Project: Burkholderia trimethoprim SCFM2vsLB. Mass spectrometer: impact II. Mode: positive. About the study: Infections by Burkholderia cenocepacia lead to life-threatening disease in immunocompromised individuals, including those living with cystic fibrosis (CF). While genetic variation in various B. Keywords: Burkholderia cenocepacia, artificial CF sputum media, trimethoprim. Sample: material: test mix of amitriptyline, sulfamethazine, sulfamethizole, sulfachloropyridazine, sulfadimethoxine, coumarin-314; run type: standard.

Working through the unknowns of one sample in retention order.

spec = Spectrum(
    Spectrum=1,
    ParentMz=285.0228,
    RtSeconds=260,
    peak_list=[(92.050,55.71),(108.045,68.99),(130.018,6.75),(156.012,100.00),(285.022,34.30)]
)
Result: [M+H]+ of C10H9ClN4O2S, probably Sulfachloropyridazine, Nc1ccc(S(=O)(=O)Nc2ccc(Cl)nn2)cc1. Class: Benzene and substituted derivatives. (p = 0.83).
Candidates for C10H9ClN4O2S [M+H]+, with the chance of each: Sulfachloropyridazine, Nc1ccc(S(=O)(=O)Nc2ccc(Cl)nn2)cc1 0.83; Sulfaclozine, Nc1ccc(S(=O)(=O)Nc2cncc(Cl)n2)cc1 0.06; other 0.11
Fragment ions: m/z 285.022 C10H10ClN4O2S+ (precursor); m/z 156.012 C6H6NO2S+ (*S(=O)(=O)c1ccc(N)cc1); m/z 108.045 C6H6NO+; m/z 92.050 C6H6N+ (*c1ccc(N)cc1)

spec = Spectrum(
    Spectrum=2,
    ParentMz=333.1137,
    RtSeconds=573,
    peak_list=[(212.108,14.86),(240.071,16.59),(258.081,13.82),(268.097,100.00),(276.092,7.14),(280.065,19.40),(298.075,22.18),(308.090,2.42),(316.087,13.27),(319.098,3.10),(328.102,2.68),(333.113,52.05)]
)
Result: Likely metal adduct ion. (p = 0.62)

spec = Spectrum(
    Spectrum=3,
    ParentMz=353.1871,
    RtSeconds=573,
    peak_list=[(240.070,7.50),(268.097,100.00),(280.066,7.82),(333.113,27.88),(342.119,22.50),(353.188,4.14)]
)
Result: Tentative composition C21H25N2O3+. (p = 0.72).
Candidates for C21H24N2O3 [M+H]+, with the chance of each: methyl 4-[[3-(piperidin-1-ylmethyl)benzoyl]amino]benzoate, COC(=O)c1ccc(NC(=O)c2cccc(CN3CCCCC3)c2)cc1 0.07; methyl 4-[[4-(piperidin-1-ylmethyl)benzoyl]amino]benzoate, COC(=O)c1ccc(NC(=O)c2ccc(CN3CCCCC3)cc2)cc1 0.04; other 0.89
Fragment ions: m/z 353.188 C21H25N2O3+ (precursor); m/z 268.097 C16H14NO3+
